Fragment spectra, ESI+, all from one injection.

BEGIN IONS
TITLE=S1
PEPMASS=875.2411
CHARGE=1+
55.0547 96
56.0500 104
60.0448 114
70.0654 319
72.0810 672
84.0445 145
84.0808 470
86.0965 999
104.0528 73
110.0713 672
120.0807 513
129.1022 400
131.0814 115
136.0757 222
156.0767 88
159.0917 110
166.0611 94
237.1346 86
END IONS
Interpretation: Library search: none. No formula scored well. Small ions: 159.0917 C10H11N2+, 156.0767 C6H10N3O2+, 136.0757 C8H10NO+, 131.0814 C5H11N2O2+, 129.1022 C6H13N2O+, 120.0807 C8H10N+, 110.0713 C5H8N3+, 86.0965 C5H12N+, 84.0808 C5H10N+, 84.0445 C4H6NO+, 72.0810 C4H10N+, 70.0654 C4H8N+, 60.0448 C2H6NO+, 56.0500 C3H6N+, 55.0547 C4H7+. Commonly read as 136.0757 (tyrosine immonium), 120.0807 (phenylalanine immonium), 110.0713 (histidine immonium), though other structures fit. RT 4.6 min.

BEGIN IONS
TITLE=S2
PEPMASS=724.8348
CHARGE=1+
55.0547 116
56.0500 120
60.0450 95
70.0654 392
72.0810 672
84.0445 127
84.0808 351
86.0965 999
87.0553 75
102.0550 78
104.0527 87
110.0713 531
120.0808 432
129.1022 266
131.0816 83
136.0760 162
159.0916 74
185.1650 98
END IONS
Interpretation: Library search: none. No formula scored well. Small ions: 159.0916 C10H11N2+, 136.0760 C8H10NO+, 131.0816 C5H11N2O2+, 129.1022 C6H13N2O+, 120.0808 C8H10N+, 110.0713 C5H8N3+, 102.0550 C4H8NO2+, 87.0553 C3H7N2O+, 86.0965 C5H12N+, 84.0808 C5H10N+, 84.0445 C4H6NO+, 72.0810 C4H10N+, 70.0654 C4H8N+, 60.0450 C2H6NO+, 56.0500 C3H6N+, 55.0547 C4H7+. Commonly read as 136.0760 (tyrosine immonium), 120.0808 (phenylalanine immonium), 110.0713 (histidine immonium), though other structures fit. RT 4.7 min.

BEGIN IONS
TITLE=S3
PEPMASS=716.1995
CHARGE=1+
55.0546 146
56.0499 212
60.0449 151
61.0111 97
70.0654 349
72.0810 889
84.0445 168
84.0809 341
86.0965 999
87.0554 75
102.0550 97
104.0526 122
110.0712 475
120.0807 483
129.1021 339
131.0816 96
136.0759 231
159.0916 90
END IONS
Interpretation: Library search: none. No formula scored well. Small ions: 159.0916 C10H11N2+, 136.0759 C8H10NO+, 131.0816 C5H11N2O2+, 129.1021 C6H13N2O+, 120.0807 C8H10N+, 110.0712 C5H8N3+, 102.0550 C4H8NO2+, 87.0554 C3H7N2O+, 86.0965 C5H12N+, 84.0809 C5H10N+, 84.0445 C4H6NO+, 72.0810 C4H10N+, 70.0654 C4H8N+, 60.0449 C2H6NO+, 56.0499 C3H6N+, 55.0546 C4H7+. Commonly read as 136.0759 (tyrosine immonium), 120.0807 (phenylalanine immonium), 110.0712 (histidine immonium), though other structures fit. RT 4.7 min.

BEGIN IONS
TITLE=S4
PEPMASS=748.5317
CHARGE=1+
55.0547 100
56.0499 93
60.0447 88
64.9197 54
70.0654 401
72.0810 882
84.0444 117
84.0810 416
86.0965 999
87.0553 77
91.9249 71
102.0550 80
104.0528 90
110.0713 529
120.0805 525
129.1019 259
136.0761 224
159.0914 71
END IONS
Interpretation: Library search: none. No formula scored well. Small ions: 159.0914 C10H11N2+, 136.0761 C8H10NO+, 129.1019 C6H13N2O+, 120.0805 C8H10N+, 110.0713 C5H8N3+, 102.0550 C4H8NO2+, 87.0553 C3H7N2O+, 86.0965 C5H12N+, 84.0810 C5H10N+, 84.0444 C4H6NO+, 72.0810 C4H10N+, 70.0654 C4H8N+, 60.0447 C2H6NO+, 56.0499 C3H6N+, 55.0547 C4H7+. Commonly read as 136.0761 (tyrosine immonium), 120.0805 (phenylalanine immonium), 110.0713 (histidine immonium), though other structures fit. RT 4.8 min.

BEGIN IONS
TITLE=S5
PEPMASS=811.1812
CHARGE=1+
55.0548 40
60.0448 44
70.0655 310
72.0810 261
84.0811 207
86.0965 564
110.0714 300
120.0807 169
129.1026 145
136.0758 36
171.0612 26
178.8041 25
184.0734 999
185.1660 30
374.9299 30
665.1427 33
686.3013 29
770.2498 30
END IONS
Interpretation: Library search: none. No formula scored well. Small ions: 129.1026 C6H13N2O+, 120.0807 C8H10N+, 110.0714 C5H8N3+, 86.0965 C5H12N+, 84.0811 C5H10N+, 72.0810 C4H10N+, 70.0655 C4H8N+. Commonly read as 120.0807 (phenylalanine immonium), 110.0714 (histidine immonium), 84.0811 (lysine or pipecolate immonium), though other structures fit. RT 4.8 min.

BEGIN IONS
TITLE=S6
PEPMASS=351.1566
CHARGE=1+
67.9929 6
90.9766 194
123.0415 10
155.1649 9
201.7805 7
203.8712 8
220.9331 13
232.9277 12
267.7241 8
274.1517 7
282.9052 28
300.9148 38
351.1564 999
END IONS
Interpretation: Best ion formula, uncertain: C20H24NaO4+. A better scan would help confirm this. RT 5.3 min.

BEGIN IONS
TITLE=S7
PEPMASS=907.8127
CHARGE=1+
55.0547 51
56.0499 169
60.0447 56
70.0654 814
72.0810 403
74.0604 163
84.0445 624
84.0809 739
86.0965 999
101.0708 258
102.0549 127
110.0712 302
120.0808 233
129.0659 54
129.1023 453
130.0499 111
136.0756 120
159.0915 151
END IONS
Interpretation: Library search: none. No formula scored well. Small ions: 159.0915 C10H11N2+, 136.0756 C8H10NO+, 130.0499 C5H8NO3+, 129.1023 C6H13N2O+, 129.0659 C5H9N2O2+, 120.0808 C8H10N+, 110.0712 C5H8N3+, 102.0549 C4H8NO2+, 101.0708 C4H9N2O+, 86.0965 C5H12N+, 84.0809 C5H10N+, 84.0445 C4H6NO+, 74.0604 C3H8NO+, 72.0810 C4H10N+, 70.0654 C4H8N+, 60.0447 C2H6NO+, 56.0499 C3H6N+, 55.0547 C4H7+. Commonly read as 159.0915 (tryptophan immonium), 120.0808 (phenylalanine immonium), 110.0712 (histidine immonium), though other structures fit. RT 5.4 min.

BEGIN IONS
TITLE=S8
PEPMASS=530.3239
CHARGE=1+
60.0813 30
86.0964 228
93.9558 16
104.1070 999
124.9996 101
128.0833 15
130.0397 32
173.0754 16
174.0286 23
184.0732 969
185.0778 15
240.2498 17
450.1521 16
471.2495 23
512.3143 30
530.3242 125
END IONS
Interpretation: C27H49NO7P+; most likely C27H48NO7P as [M+H]+. No structure assigned. Likely class: Glycerophospholipids. (p = 0.84). RT 5.8 min.
Annotated peaks: 86.0964: C5H12N+; 104.1070: C5H14NO+; 124.9996: C2H6O4P+; 184.0732: C5H15NO4P+; 530.3242: C27H49NO7P+ (precursor)

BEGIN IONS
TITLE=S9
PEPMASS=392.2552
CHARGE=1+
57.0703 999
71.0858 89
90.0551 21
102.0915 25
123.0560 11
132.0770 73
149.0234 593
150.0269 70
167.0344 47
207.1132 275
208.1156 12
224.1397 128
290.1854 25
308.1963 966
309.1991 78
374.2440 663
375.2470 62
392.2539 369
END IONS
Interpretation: C21H34N3O4+; most likely C21H33N3O4 as [M+H]+. No structure assigned. (p = 0.86). RT 6.0 min.
Annotated peaks: 57.0703: C4H9+; 71.0858: C5H11+; 132.0770: C4H10N3O2+; 149.0234: C8H5O3+; 167.0344: C8H7O4+; 207.1132: C11H15N2O2+; 224.1397: C11H18N3O2+; 308.1963: C16H26N3O3+ loss of C5H8O; 374.2440: C21H32N3O3+ loss of H2O; 392.2539: C21H34N3O4+ (precursor)
Ranked candidates for C21H33N3O4 [M+H]+: 0.19 CC(C)(C)C(=O)Nc1cc(NC(=O)C(C)(C)C)c(O)c(NC(=O)C(C)(C)C)c1 (in silico); 0.81 other

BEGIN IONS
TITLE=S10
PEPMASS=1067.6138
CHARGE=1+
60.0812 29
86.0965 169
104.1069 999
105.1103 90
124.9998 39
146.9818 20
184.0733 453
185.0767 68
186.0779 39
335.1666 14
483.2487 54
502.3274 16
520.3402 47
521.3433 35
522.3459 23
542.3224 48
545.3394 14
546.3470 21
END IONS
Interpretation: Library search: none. No formula scored well. Small ions: 104.1069 C5H14NO+, 86.0965 C5H12N+. Commonly read as 104.1069 (choline), though other structures fit. RT 6.1 min.

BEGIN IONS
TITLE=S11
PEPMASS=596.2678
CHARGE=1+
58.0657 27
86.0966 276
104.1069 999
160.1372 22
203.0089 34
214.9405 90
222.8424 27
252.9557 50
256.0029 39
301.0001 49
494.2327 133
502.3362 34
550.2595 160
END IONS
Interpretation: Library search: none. No formula scored well. Small ions: 104.1069 C5H14NO+, 86.0966 C5H12N+. Commonly read as 104.1069 (choline), 86.0966 (leucine or isoleucine immonium), though other structures fit. RT 6.3 min.

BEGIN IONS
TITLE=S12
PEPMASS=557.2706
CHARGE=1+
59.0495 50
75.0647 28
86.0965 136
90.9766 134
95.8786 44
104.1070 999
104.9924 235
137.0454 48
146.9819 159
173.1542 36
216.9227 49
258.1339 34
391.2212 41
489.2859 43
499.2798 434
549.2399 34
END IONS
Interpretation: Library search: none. No formula scored well. Small ions: 104.1070 C5H14NO+, 86.0965 C5H12N+, 59.0495 C3H7O+. Commonly read as 104.1070 (choline), though other structures fit. RT 6.7 min.

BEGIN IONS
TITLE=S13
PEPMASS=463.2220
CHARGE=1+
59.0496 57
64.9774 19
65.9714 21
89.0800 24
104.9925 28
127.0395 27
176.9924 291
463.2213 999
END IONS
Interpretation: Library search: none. No formula scored well. Small ions: 127.0395 C6H7O3+, 59.0496 C3H7O+. RT 6.8 min.

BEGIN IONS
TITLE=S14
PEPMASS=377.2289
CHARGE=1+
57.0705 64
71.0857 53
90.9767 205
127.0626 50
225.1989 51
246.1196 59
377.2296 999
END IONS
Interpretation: Best ion formula, uncertain: C20H34NaO5+. This ion alone may not settle the call. RT 7.2 min.

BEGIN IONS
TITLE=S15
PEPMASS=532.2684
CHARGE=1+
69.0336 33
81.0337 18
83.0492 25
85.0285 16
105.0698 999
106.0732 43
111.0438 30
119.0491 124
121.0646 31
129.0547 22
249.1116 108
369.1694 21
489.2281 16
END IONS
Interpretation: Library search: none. Formula candidates: C32H38NO6+ (94% of fragment height); C24H42N3O8S+ (100% of fragment height). Assuming C32H38NO6+: assigned ions: 249.1116 C14H17O4+, 119.0491 C8H7O+, 105.0698 C8H9+. RT 7.5 min.
